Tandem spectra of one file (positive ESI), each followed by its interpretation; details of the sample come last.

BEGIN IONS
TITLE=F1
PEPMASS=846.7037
282.2812 25
300.2873 23 C18H38NO2+
310.3114 22 C20H40NO+
328.3226 18
648.6329 25
649.6271 17 C46H81O+
666.6397 82 C42H84NO4+
667.6393 35 C46H83O2+
684.6541 100
685.6577 67
686.6625 13
723.4865 13
782.5729 18
843.5552 18
END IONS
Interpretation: Ion formula C48H96NO10+; adduct and structure open. A better scan would help confirm this. Confidence 0.97. tR 13.2 min.

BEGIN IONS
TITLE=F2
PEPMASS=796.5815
97.1074 10
123.1147 9
164.0088 21
184.0720 57 C5H15NO4P+
189.1595 10
203.1796 14 C15H23+
310.2929 9
358.3097 9 C24H40NO+
651.5413 10
652.5665 11 C43H74NO3+
655.5702 100
656.5636 59
754.4772 21
796.5891 25 C45H83NO8P+ (precursor)
END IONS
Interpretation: Tentative composition C45H83NO8P+. Class: Glycerophospholipids. Confidence 0.87. tR 13.3 min.

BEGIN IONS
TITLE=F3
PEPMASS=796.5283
120.9656 12
146.9833 8 C4H4O4P+
164.0088 15
184.0755 22 C12H10NO+
487.2301 13
651.5374 10
655.5001 17
655.5664 68 C43H75O4+
656.5136 9
656.5695 30
753.4897 34
754.4921 20 C43H72NaO7P+•
794.5941 26
796.5262 100 C45H76NNaO7P+ (precursor)
END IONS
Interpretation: Tentatively the lipid PE O-40:8 (C45H76NO7P, [M+Na]+). This ion alone may not settle the call. Confidence 0.55. tR 13.3 min.

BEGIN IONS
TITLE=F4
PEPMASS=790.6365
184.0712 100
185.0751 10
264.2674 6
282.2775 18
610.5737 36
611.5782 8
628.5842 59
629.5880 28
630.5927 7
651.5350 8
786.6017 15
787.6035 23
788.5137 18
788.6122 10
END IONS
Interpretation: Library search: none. No confident formula. Losses from the precursor: C6H10O5 to 628.5842, C6H12O6 to 610.5737. tR 13.4 min.

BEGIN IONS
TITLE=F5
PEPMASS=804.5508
86.0966 8 C5H12N+
124.9993 6 C2H6O4P+
146.9796 17
184.0726 100 C5H15NO4P+
283.9904 4
621.4896 12
625.5155 14
745.4691 12
746.4869 6
749.5035 9 C43H74O8P+ loss of C3H5N
750.5005 5 C42H73NO8P+ loss of C4H6
801.5141 7
802.5800 12
804.5524 31 C46H79NO8P+ (precursor)
END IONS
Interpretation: Likely formula C46H78NO8P ([M+H]+, ion C46H79NO8P+). Class: Glycerophospholipids. Confidence 0.83. tR 13.4 min.

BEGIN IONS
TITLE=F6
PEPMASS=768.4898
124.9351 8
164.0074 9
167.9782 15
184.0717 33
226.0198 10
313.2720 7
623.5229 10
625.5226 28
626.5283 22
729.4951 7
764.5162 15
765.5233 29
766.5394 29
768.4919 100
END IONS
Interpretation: Tentative composition C45H71NO7P+. A better scan would help confirm this. tR 13.7 min.

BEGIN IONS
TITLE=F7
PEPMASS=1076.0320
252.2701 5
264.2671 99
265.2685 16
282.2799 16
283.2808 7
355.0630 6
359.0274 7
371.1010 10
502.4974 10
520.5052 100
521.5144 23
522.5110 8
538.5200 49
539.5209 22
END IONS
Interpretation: Ion formula C68H135N2O6+; adduct and structure open. Much of the strong signal is not assigned to this ion. tR 13.8 min.

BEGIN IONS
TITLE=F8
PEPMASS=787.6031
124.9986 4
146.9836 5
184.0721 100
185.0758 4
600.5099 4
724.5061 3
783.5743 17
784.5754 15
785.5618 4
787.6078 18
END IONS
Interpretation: Ion formula C44H85NO8P+; adduct and structure open. Class: Glycerophospholipids. The selected precursor is its M+1 isotope peak. Confidence 0.95. tR 14.0 min.

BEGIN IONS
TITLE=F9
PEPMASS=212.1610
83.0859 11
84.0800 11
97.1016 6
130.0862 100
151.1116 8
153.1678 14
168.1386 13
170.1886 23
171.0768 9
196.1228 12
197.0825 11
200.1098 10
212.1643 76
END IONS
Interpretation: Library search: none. No confident formula. tR 14.6 min.

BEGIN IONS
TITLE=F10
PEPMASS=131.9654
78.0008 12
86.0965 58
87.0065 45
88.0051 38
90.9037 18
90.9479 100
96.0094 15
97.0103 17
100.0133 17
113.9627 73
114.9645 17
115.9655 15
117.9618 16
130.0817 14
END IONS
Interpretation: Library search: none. No confident formula. tR 15.0 min.

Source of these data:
Species: Mus musculus
MS platform: maXis
Preparation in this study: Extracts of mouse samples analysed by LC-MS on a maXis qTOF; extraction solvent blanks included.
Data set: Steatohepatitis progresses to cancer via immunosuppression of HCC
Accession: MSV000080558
